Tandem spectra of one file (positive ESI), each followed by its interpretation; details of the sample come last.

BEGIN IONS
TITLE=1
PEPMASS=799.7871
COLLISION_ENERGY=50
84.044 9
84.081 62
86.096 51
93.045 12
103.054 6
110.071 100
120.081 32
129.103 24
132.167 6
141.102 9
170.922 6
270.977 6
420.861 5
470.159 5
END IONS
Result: By mass alone: 110.071 C5H8N3+, 86.096 C5H12N+, 84.081 C5H10N+. The spectrum may be mixed. RT = 864 s

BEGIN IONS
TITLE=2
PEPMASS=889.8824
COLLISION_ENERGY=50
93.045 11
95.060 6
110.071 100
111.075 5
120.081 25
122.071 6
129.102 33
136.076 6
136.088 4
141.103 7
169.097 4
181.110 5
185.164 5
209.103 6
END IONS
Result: By mass alone: 129.102 C6H13N2O+, 120.081 C8H10N+, 110.071 C5H8N3+. The spectrum may be mixed. RT = 856 s

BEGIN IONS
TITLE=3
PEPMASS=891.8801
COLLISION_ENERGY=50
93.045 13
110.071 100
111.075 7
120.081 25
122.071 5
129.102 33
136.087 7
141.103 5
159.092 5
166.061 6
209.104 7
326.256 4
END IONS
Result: By mass alone: 129.102 C6H13N2O+, 120.081 C8H10N+, 110.071 C5H8N3+. The spectrum may be mixed. RT = 855 s

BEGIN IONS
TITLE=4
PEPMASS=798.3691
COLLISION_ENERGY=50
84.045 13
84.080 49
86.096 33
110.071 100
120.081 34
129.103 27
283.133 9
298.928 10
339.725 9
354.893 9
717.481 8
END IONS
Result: By mass alone: 120.081 C8H10N+, 110.071 C5H8N3+, 84.080 C5H10N+. The spectrum may be mixed. RT = 866 s

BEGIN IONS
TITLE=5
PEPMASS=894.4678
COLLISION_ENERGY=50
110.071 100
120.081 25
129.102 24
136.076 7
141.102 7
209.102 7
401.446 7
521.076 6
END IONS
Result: By mass alone: 129.102 C6H13N2O+, 120.081 C8H10N+, 110.071 C5H8N3+. The spectrum may be mixed. RT = 859 s

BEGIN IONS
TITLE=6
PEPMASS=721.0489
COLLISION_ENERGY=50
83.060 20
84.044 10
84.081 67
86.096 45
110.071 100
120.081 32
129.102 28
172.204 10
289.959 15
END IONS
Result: By mass alone: 110.071 C5H8N3+, 86.096 C5H12N+, 84.081 C5H10N+. RT = 866 s

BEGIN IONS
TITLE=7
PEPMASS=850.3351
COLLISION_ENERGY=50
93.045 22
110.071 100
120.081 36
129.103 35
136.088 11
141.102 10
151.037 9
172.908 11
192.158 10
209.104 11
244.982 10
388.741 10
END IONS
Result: By mass alone: 120.081 C8H10N+, 110.071 C5H8N3+, 93.045 C5H5N2+. RT = 853 s

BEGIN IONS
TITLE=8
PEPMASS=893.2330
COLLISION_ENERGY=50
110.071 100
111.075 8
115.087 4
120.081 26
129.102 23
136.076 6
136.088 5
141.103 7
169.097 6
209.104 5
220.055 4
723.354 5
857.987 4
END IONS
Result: By mass alone: 129.102 C6H13N2O+, 120.081 C8H10N+, 110.071 C5H8N3+. The spectrum may be mixed. RT = 852 s

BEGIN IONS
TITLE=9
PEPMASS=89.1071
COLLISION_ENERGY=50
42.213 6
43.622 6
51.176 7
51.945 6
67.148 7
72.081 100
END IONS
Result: Likely Putrescine, NCCCCN (C4H12N2, [M+H]+). Class: Organonitrogen compounds. This scan alone may not settle the call. (p = 0.89). RT = 865 s.
Candidates for C4H12N2 [M+H]+, with the chance of each: 89% Putrescine, NCCCCN; 11% not listed

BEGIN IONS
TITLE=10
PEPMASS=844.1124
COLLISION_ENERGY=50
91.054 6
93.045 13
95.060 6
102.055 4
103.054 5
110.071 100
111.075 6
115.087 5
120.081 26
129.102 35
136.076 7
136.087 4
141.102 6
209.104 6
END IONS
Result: By mass alone: 129.102 C6H13N2O+, 120.081 C8H10N+, 110.071 C5H8N3+. The spectrum may be mixed. RT = 867 s

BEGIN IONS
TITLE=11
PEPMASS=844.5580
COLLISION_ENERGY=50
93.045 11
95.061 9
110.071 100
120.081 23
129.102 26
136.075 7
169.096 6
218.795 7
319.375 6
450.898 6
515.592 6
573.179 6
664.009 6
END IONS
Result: By mass alone: 129.102 C6H13N2O+, 120.081 C8H10N+, 110.071 C5H8N3+. The spectrum may be mixed. RT = 859 s

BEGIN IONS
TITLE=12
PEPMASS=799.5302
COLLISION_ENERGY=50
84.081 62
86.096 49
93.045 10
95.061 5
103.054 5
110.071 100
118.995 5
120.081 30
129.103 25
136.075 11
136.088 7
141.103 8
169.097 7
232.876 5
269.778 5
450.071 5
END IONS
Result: By mass alone: 110.071 C5H8N3+, 86.096 C5H12N+, 84.081 C5H10N+. RT = 860 s

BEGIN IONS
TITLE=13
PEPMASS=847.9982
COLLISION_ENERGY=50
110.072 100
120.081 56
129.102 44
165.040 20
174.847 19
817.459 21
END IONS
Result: By mass alone: 129.102 C6H13N2O+, 120.081 C8H10N+, 110.072 C5H8N3+. RT = 858 s

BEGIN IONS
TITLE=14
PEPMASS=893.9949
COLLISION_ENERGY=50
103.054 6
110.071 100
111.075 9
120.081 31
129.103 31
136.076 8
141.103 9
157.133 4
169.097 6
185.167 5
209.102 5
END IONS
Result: By mass alone: 129.103 C6H13N2O+, 120.081 C8H10N+, 110.071 C5H8N3+. The spectrum may be mixed. RT = 867 s

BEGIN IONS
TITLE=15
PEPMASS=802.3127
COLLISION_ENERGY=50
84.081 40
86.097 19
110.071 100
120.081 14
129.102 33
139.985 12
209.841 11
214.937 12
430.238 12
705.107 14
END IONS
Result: By mass alone: 129.102 C6H13N2O+, 110.071 C5H8N3+, 84.081 C5H10N+. The spectrum may be mixed. RT = 851 s

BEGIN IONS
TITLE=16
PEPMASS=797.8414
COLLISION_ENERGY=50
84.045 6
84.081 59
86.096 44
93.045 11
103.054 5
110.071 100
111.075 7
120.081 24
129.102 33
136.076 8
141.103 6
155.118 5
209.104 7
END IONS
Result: By mass alone: 110.071 C5H8N3+, 86.096 C5H12N+, 84.081 C5H10N+. The spectrum may be mixed. RT = 866 s

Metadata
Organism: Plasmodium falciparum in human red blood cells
Acquired on: Thermo Orbitrap Exploris 240
Time: 12 h
Strain: PfD7-GFP
Material: red blood cells
Dose: 41 µM
Health: infected
Sample: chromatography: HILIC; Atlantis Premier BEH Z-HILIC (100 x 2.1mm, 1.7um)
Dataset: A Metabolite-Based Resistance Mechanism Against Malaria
